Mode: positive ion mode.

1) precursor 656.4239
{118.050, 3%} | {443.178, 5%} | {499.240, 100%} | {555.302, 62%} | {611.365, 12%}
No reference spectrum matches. Tentative formulas, best first: C31H62NO13+, score 0.26. Eluted at 45.7 min.

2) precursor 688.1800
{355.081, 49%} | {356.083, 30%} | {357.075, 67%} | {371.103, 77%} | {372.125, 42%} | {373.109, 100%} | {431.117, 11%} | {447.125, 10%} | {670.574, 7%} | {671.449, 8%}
Reads as siloxane background ion. This scan alone may not settle the call. (p = 0.93). Eluted at 45.8 min.

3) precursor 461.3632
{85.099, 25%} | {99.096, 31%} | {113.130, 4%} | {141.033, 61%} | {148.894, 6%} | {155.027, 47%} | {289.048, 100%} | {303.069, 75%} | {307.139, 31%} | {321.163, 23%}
Best ion formula, uncertain: C29H49O4+. The call may need more than this one scan. Some main peaks are unassigned, so the spectrum may be mixed. Eluted at 45.9 min.

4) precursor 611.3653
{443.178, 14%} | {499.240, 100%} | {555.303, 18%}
Best ion formula, uncertain: C40H52O3P+. Likely class: Benzene and substituted derivatives. (p = 0.66). Eluted at 45.9 min.
Assigned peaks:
  443.178 C28H28O3P+
  499.240 C32H36O3P+
  555.303 C36H44O3P+ (loss of C4H8)
Candidates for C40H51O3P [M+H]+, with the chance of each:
  CC(C)(C)c1ccc(OP(Oc2ccc(-c3ccccc3)cc2)Oc2ccc(C(C)(C)C)cc2C(C)(C)C)c(C(C)(C)C)c1 (in silico), p=10%
  something else, p=90%

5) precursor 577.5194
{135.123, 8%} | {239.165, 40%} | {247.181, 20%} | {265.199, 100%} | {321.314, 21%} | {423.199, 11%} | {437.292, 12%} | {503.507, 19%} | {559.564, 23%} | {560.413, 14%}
Ion formula C37H69O4+; adduct and structure open. This scan alone may not settle the call. Eluted at 46.0 min.

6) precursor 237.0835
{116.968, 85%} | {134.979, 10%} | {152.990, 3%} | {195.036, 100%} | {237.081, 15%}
Likely calcium adduct ion: CaC8H21O3S+. (p = 0.93). Eluted at 46.0 min.

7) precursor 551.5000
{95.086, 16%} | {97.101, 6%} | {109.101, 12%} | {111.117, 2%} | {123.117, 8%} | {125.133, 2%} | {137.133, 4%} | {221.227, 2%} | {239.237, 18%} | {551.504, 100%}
Ion formula C35H67O4+; adduct and structure open. (p = 1.00). Eluted at 46.2 min.
Assigned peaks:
  95.086 C7H11+
  97.101 C7H13+
  109.101 C8H13+
  111.117 C8H15+
  123.117 C9H15+
  125.133 C9H17+
  137.133 C10H17+
  221.227 C16H29+
  239.237 C16H31O+
  551.504 precursor

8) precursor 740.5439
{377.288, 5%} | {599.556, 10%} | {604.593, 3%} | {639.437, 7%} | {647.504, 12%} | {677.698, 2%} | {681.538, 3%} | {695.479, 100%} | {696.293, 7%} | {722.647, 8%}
Best ion formula, uncertain: C38H79NO10P+. Another ion of the same compound would help confirm this. Eluted at 46.2 min.

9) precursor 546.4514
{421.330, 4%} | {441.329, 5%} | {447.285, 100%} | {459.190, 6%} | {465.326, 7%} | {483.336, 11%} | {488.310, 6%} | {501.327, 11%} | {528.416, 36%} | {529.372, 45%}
Best ion formula, uncertain: C34H60NO4+. This scan alone may not settle the call. Some main peaks are unassigned, so the spectrum may be mixed. Eluted at 46.2 min.

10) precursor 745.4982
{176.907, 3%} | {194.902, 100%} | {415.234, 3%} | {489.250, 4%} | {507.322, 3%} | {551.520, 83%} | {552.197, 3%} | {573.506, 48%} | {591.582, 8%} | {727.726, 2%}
Best ion formula, uncertain: C38H75NaO10P+. This scan alone may not settle the call. Eluted at 46.3 min.

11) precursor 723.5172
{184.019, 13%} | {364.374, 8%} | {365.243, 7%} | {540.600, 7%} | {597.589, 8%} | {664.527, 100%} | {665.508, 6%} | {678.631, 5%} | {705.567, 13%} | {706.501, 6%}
Best ion formula, uncertain: C38H76O10P+. Another ion of the same compound would help confirm this. Some main peaks are unassigned, so the spectrum may be mixed. Eluted at 46.3 min.

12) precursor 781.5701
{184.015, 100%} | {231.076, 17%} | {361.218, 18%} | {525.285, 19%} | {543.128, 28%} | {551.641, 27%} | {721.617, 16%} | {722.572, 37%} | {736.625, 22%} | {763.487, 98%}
Probably PS 34:0, C40H78NO10P, as [M+NH4]+. Eluted at 46.4 min.

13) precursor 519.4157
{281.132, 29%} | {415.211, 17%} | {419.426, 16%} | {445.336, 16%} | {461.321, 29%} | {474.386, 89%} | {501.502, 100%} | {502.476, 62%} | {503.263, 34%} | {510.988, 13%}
Best ion formula, uncertain: C31H55N2O4+. Another ion of the same compound would help confirm this. Some main peaks are unassigned, so the spectrum may be mixed. Eluted at 46.4 min.

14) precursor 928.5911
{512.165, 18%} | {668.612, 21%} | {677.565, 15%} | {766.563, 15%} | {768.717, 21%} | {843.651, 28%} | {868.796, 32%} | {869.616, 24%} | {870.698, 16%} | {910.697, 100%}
Best ion formula, uncertain: C49H87NO13P+. Some main peaks are unassigned, so the spectrum may be mixed. Eluted at 46.5 min.

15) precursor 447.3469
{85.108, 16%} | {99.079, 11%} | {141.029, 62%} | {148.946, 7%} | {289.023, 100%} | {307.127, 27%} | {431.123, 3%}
Best ion formula, uncertain: C28H47O4+. This scan alone may not settle the call. Some main peaks are unassigned, so the spectrum may be mixed. Eluted at 46.6 min.

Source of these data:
Organism: Mus musculus
Instrument: LTQ Orbitrap Velos
Time: 1 days
Material: lung
Method: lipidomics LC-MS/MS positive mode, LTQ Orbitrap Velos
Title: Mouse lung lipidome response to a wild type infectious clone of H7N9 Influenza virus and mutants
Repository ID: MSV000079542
